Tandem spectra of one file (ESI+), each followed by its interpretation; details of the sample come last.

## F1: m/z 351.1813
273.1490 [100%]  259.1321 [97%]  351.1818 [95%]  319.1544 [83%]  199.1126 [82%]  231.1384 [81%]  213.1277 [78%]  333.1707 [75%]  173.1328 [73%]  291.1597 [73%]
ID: Likely formula C19H26O6 ([M+H]+, ion C19H27O6+). It comes off at 290 s.
Peak formulas, by exact mass: 173.1328 = C13H17+ | 199.1126 = C14H15O+ | 213.1277 = C15H17O+ | 231.1384 = C15H19O2+ | 273.1490 = C17H21O3+ loss of C2H6O3 | 291.1597 = C17H23O4+ loss of C2H4O2 | 319.1544 = C18H23O5+ loss of CH4O | 333.1707 = C19H25O5+ loss of H2O | 351.1818 = precursor

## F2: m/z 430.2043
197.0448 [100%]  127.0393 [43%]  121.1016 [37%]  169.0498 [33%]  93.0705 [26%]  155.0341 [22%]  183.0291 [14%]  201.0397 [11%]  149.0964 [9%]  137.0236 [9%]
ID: Small ions: 121.1016 C9H13+, 93.0705 C7H9+. It comes off at 297 s.

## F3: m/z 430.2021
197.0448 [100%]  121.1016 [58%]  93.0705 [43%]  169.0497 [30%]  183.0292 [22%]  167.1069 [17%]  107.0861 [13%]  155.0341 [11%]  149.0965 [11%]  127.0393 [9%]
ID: Small ions: 121.1016 C9H13+, 107.0861 C8H11+, 93.0705 C7H9+. It comes off at 290 s.

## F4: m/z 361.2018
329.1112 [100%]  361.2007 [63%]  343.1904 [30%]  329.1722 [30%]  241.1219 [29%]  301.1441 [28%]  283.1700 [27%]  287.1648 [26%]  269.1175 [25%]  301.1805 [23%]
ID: The ion is C21H29O5+. It comes off at 298 s.
Peak formulas, by exact mass: 283.1700 = C19H23O2+ loss of C2H6O3 | 287.1648 = C18H23O3+ loss of C3H6O2 | 301.1441 = C18H21O4+ loss of C3H8O | 301.1805 = C19H25O3+ loss of C2H4O2 | 343.1904 = C21H27O4+ loss of H2O | 361.2007 = precursor

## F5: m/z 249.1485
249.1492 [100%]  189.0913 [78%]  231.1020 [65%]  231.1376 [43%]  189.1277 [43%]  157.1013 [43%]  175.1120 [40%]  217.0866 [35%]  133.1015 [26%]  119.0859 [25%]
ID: Likely formula C15H20O3 ([M+H]+, ion C15H21O3+). It comes off at 287 s.
Peak formulas, by exact mass: 119.0859 = C9H11+ | 133.1015 = C10H13+ | 157.1013 = C12H13+ loss of C3H8O3 | 175.1120 = C12H15O+ loss of C3H6O2 | 189.0913 = C12H13O2+ loss of C3H8O | 189.1277 = C13H17O+ loss of C2H4O2 | 249.1492 = precursor

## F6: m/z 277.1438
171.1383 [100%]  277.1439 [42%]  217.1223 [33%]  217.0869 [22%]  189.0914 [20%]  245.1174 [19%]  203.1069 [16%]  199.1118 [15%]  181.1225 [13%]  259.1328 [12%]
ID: The ion is C16H21O4+. It comes off at 290 s.
Peak formulas, by exact mass: 181.1225 = C11H17O2+ loss of C5H4O2 | 189.0914 = C12H13O2+ loss of C4H8O2 | 199.1118 = C14H15O+ loss of C2H6O3 | 203.1069 = C13H15O2+ loss of C3H6O2 | 217.0869 = C13H13O3+ loss of C3H8O | 217.1223 = C14H17O2+ loss of C2H4O2 | 245.1174 = C15H17O3+ loss of CH4O | 259.1328 = C16H19O3+ loss of H2O | 277.1439 = precursor

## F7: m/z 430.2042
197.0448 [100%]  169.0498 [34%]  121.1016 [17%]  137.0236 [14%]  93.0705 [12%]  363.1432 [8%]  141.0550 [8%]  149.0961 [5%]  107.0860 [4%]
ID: Reads as calcium adduct ion (CaC15H38N2O7S+). It comes off at 286 s.

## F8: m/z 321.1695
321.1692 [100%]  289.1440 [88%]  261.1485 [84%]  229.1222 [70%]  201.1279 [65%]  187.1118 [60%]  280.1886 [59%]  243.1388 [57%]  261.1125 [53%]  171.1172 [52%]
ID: Likely formula C18H24O5 ([M+H]+, ion C18H25O5+). It comes off at 298 s.
Peak formulas, by exact mass: 171.1172 = C13H15+ | 187.1118 = C13H15O+ | 201.1279 = C14H17O+ | 243.1388 = C16H19O2+ loss of C2H6O3 | 261.1125 = C15H17O4+ loss of C3H8O | 261.1485 = C16H21O3+ loss of C2H4O2 | 289.1440 = C17H21O4+ loss of CH4O | 321.1692 = precursor

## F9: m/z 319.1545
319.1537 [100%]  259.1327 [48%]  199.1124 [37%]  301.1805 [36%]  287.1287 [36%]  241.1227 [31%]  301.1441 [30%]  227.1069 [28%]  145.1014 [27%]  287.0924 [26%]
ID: The ion is C18H23O5+. It comes off at 292 s.
Peak formulas, by exact mass: 145.1014 = C11H13+ | 199.1124 = C14H15O+ | 227.1069 = C15H15O2+ loss of C3H8O3 | 241.1227 = C16H17O2+ loss of C2H6O3 | 287.1287 = C17H19O4+ loss of CH4O | 301.1441 = C18H21O4+ loss of H2O | 319.1537 = precursor

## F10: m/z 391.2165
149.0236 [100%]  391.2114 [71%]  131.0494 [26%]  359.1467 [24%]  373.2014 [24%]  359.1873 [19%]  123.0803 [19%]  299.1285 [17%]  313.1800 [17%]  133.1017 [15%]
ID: Small ions: 133.1017 C10H13+. It comes off at 292 s.

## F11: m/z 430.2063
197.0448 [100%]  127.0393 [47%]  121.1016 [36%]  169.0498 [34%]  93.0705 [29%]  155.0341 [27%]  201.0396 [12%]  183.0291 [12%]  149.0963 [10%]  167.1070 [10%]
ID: Tentative composition C20H32NO9+. A better scan would help confirm this. It comes off at 298 s.
Peak formulas, by exact mass: 93.0705 = C7H9+ | 121.1016 = C9H13+ | 127.0393 = C6H7O3+ | 149.0963 = C10H13O+ | 155.0341 = C7H7O4+ | 167.1070 = C10H15O2+ | 169.0498 = C8H9O4+ | 183.0291 = C8H7O5+ | 197.0448 = C9H9O5+ | 201.0396 = C8H9O6+

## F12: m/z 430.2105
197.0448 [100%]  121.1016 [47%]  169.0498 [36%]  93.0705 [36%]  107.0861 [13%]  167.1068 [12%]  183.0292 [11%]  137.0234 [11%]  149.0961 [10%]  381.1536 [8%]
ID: Small ions: 121.1016 C9H13+, 107.0861 C8H11+, 93.0705 C7H9+. It comes off at 291 s.

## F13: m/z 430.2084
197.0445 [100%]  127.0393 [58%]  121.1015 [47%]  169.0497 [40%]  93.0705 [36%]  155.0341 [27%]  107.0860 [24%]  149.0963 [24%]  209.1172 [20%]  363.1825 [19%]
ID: Likely formula C20H28O9 ([M+NH4]+, ion C20H32NO9+). It comes off at 299 s.
Peak formulas, by exact mass: 93.0705 = C7H9+ | 107.0860 = C8H11+ | 121.1015 = C9H13+ | 127.0393 = C6H7O3+ | 149.0963 = C10H13O+ | 155.0341 = C7H7O4+ | 169.0497 = C8H9O4+ | 197.0445 = C9H9O5+ | 209.1172 = C12H17O3+

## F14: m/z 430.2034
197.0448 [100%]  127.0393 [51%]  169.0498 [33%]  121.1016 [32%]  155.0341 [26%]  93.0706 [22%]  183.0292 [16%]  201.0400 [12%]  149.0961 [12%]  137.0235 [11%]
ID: Small ions: 121.1016 C9H13+, 93.0706 C7H9+. It comes off at 298 s.

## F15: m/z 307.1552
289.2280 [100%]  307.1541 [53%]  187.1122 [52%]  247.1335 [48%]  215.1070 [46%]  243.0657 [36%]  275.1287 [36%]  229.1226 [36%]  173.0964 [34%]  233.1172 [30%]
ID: The ion is C17H23O5+. It comes off at 291 s.
Peak formulas, by exact mass: 173.0964 = C12H13O+ | 187.1122 = C13H15O+ | 215.1070 = C14H15O2+ loss of C3H8O3 | 229.1226 = C15H17O2+ loss of C2H6O3 | 233.1172 = C14H17O3+ loss of C3H6O2 | 247.1335 = C15H19O3+ loss of C2H4O2 | 275.1287 = C16H19O4+ loss of CH4O | 307.1541 = precursor

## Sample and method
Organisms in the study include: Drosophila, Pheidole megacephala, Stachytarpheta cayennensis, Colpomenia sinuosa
Instrument: Q Exactive
Preparation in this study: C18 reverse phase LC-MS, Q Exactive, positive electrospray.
Material: seawater dissolved organic matter
Method: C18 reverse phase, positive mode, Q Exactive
Latitude and longitude as deposited: 21.62 N, 158.02 W
Extract: methanol (100%)
Project: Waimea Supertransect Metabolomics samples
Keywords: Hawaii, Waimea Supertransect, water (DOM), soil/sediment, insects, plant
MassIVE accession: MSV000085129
